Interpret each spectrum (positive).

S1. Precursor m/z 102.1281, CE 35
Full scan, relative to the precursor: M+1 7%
Very strong, over 60%: 102.128 [C6H16N+ precursor]
Medium, 5 to 25%: 74.097 [C4H12N+ loss of C2H4]
Weak, up to 5%: 58.066 [C3H8N+ loss of C3H8]; 72.081 [C4H10N+ loss of C2H6]
ID: Likely Triethylamine, CCN(CC)CC (C6H15N, [M+H]+). (p = 0.77). Elutes at 11.7 min.
Candidates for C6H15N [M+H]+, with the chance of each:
Triethylamine, CCN(CC)CC 77%
not listed 23%

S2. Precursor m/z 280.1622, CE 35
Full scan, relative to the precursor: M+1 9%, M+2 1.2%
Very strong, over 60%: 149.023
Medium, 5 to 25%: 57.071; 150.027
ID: [M+H]+ of C16H22O4; a weak lead is Dibutyl phthalate, CCCCOC(=O)c1ccccc1C(=O)OCCCC or something close to it. The selected precursor is its M+1 isotope peak. (p = 0.52). Elutes at 11.8 min.

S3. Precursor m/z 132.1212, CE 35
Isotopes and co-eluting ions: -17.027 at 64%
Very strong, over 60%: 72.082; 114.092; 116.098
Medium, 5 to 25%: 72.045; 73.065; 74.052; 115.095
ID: Ion formula C6H15N2O+; adduct and structure open. The selected precursor is its M+1 isotope peak. (p = 0.94). Elutes at 11.8 min.

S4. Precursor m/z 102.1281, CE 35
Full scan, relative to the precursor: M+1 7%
Very strong, over 60%: 102.128 [C6H16N+ precursor]
Medium, 5 to 25%: 74.097 [C4H12N+ loss of C2H4]
Weak, up to 5%: 58.066 [C3H8N+ loss of C3H8]; 72.082 [C4H10N+ loss of C2H6]
ID: Likely Triethylamine, CCN(CC)CC (C6H15N, [M+H]+). Class: Organonitrogen compounds. (p = 0.77). Elutes at 11.8 min.
Candidates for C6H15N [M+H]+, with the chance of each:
Triethylamine, CCN(CC)CC 77%
not listed 23%

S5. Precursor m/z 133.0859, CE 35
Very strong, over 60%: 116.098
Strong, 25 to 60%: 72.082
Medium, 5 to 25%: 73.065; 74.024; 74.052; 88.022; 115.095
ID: Likely formula C6H12O3 ([M+H]+, ion C6H13O3+). Some main peaks are unassigned, so the spectrum may be mixed. The spectrum may be mixed. Elutes at 11.8 min.

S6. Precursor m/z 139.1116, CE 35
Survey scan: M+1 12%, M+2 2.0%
Very strong, over 60%: 139.112 [C9H15O+ precursor]
Strong, 25 to 60%: 69.034 [C4H5O+ loss of C5H10]
Medium, 5 to 25%: 69.071 [C5H9+ loss of C4H6O]; 81.070 [C6H9+ loss of C3H6O]; 83.050 [C5H7O+ loss of C4H8]; 93.070 [C7H9+ loss of C2H6O]; 95.086 [C7H11+ loss of C2H4O]; 97.065 [C6H9O+ loss of C3H6]; 121.065; 121.101 [C9H13+ loss of H2O]
Weak, up to 5%: 55.019 [C3H3O+ loss of C6H12]; 55.055 [C4H7+ loss of C5H8O]; 56.966; 57.071 [C4H9+ loss of C5H6O]; 79.055 [C6H7+ loss of C3H8O]
ID: [M+H]+ of C9H14O; best candidate, uncertain: Isophorone, CC1=CC(=O)CC(C)(C)C1. (p = 0.50). Elutes at 11.7 min.
Candidates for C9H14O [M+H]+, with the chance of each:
Isophorone, CC1=CC(=O)CC(C)(C)C1 50%
4-ethyl-3,4-dimethylcyclopent-2-en-1-one, CCC1(C)CC(=O)C=C1C 8%
2-ethylidene-4,4-dimethylcyclopentan-1-one, CC=C1CC(C)(C)CC1=O 5%
5-ethyl-3-methylcyclohex-2-en-1-one, CCC1CC(=O)C=C(C)C1 4%
3,6-dimethylcyclohept-2-en-1-one, CC1=CC(=O)CC(C)CC1 4%
not listed 29%

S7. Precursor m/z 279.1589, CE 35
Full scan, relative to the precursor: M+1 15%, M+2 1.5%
Very strong, over 60%: 149.023 [C8H5O3+]
Medium, 5 to 25%: 57.071 [C4H9+]
ID: [M+H]+ of C16H22O4; a weak lead is Dibutyl phthalate, CCCCOC(=O)c1ccccc1C(=O)OCCCC or something close to it. (p = 0.55). Elutes at 11.8 min.
Candidates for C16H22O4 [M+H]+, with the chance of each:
Dibutyl phthalate, CCCCOC(=O)c1ccccc1C(=O)OCCCC 55%
Diisobutyl phthalate, CC(C)COC(=O)c1ccccc1C(=O)OCC(C)C 11%
not listed 34%

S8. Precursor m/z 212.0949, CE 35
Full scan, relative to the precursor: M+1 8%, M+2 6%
Very strong, over 60%: 212.095 [C7H18NO4S+ precursor]
Medium, 5 to 25%: 72.082 [C4H10N+]; 90.092 [C4H12NO+]; 123.011 [C3H7O3S+ loss of C4H11NO]
Weak, up to 5%: 58.066 [C3H8N+]; 59.050 [C3H7O+]; 168.069 [C5H14NO3S+ loss of C2H4O]
ID: Ion formula C7H18NO4S+; adduct and structure open. Class: Organic sulfonic acids and derivatives. (p = 1.00). Elutes at 11.8 min.
Candidates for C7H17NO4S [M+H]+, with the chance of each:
C[N+](C)(CCO)CCCS(=O)(=O)[O-] 30%
not listed 70%

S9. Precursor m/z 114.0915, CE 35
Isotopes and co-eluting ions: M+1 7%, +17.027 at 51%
Very strong, over 60%: 114.092 [C6H12NO+ precursor]
Weak, up to 5%: 55.055 [C4H7+ loss of C2H5NO]; 69.071 [C5H9+ loss of CH3NO]; 79.055 [C6H7+ loss of H2O + NH3]; 96.081 [C6H10N+ loss of H2O]; 97.065 [C6H9O+ loss of NH3]
ID: [M+H]+ of C6H11NO; probably Caprolactam, OC1=NCCCCC1 or a near isomer. (p = 0.74). Elutes at 11.8 min.
Candidates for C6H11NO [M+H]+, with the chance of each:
Caprolactam, OC1=NCCCCC1 36%
Cyclohexanone oxime, ON=C1CCCCC1 7%
not listed 57%

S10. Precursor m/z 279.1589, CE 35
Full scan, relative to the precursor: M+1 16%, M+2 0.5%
Very strong, over 60%: 149.023 [C8H5O3+]
Medium, 5 to 25%: 57.071 [C4H9+]
Weak, up to 5%: 150.027
ID: [M+H]+ of C16H22O4; a weak lead is Dibutyl phthalate, CCCCOC(=O)c1ccccc1C(=O)OCCCC or something close to it. (p = 0.55). Elutes at 11.6 min.
Candidates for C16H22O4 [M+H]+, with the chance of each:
Dibutyl phthalate, CCCCOC(=O)c1ccccc1C(=O)OCCCC 55%
Diisobutyl phthalate, CC(C)COC(=O)c1ccccc1C(=O)OCC(C)C 11%
not listed 34%

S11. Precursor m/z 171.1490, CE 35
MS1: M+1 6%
Very strong, over 60%: 72.045 [C3H6NO+ loss of C6H13N]; 89.071 [C3H9N2O+ loss of C6H10]; 171.149 [C9H19N2O+ precursor]
Strong, 25 to 60%: 125.107 [C7H13N2+ loss of C2H6O]
Medium, 5 to 25%: 55.055 [C4H7+]; 69.071 [C5H9+]; 83.086 [C6H11+ loss of C3H8N2O]; 154.086
Weak, up to 5%: 114.091 [C6H12NO+ loss of C3H7N]; 126.091 [C7H12NO+ loss of C2H7N]; 153.127
ID: Likely formula C9H18N2O ([M+H]+, ion C9H19N2O+). (p = 0.87). Elutes at 11.8 min.
Candidates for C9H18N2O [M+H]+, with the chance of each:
3-Cyclohexyl-1,1-dimethylurea, CN(C)C(=O)NC1CCCCC1 27%
not listed 73%

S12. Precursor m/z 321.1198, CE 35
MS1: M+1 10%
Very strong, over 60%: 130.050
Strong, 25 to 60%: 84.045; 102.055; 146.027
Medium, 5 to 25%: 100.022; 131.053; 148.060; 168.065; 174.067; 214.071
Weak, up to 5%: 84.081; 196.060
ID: Low-mass fragments fit 130.050 C5H8NO3+, 102.055 C4H8NO2+, 84.045 C4H6NO+. Commonly read as 84.045 (glutamate or glutamine fragment), though other structures fit. No confident formula. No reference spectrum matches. Elutes at 11.7 min.

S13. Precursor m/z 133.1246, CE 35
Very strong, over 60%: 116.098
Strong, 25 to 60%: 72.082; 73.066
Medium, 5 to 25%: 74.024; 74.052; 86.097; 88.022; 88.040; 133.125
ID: Ion formula C6H15N2O+; adduct and structure open. The selected precursor is its M+2 isotope peak. The spectrum may be mixed. Elutes at 11.7 min.

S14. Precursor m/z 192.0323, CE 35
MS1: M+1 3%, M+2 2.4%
Very strong, over 60%: 146.027 [C5H8NO2S+ loss of CH2O2]
Strong, 25 to 60%: 88.040 [C3H6NO2+]; 100.022 [C4H6NS+ loss of C2H4O4]
Medium, 5 to 25%: 58.996 [C2H3S+]; 59.050 [C3H7O+]; 86.990 [C3H3OS+]; 105.001 [C3H5O2S+ loss of C3H5NO2]; 192.032 [C6H10NO4S+ precursor]
Weak, up to 5%: 119.049
ID: [M+H]+ of C6H9NO4S; best candidate, uncertain: 2-methyl-1,3-thiazolidine-2,4-dicarboxylic acid, CC1(C(=O)O)NC(C(=O)O)CS1. (p = 0.50). Elutes at 11.7 min.
Candidates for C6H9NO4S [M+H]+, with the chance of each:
2-methyl-1,3-thiazolidine-2,4-dicarboxylic acid, CC1(C(=O)O)NC(C(=O)O)CS1 50%
2-(carboxymethyl)-1,3-thiazolidine-4-carboxylic acid, O=C(O)CC1NC(C(=O)O)CS1 8%
2-methyl-1,3-thiazolidine-2,5-dicarboxylic acid, CC1(C(=O)O)NCC(C(=O)O)S1 5%
thiomorpholine-3,5-dicarboxylic acid, O=C(O)C1CSCC(C(=O)O)N1 4%
not listed 33%

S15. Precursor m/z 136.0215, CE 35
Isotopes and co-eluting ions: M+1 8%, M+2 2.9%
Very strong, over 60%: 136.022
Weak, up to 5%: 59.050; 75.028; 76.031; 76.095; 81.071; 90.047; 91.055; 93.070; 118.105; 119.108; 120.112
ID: No confident formula. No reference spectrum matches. Elutes at 11.7 min.

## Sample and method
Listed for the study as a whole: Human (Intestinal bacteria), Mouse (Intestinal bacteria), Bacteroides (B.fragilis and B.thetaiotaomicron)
Instrument: Thermo Q-Exactive HF
Study design: Stable isotope-resolved metabolomics of polyamine biosynthesis by gut microbes. Fecal microbes from healthy humans and mice, and single Bacteroides strains, were incubated anaerobically with 13C-labelled inulin. Human and mouse microbiomes are compared.
Run details: method: HILIC-HRMS; material: microbial cells; time: 24 h; treatment: 13C-labelled inulin tracer
Project: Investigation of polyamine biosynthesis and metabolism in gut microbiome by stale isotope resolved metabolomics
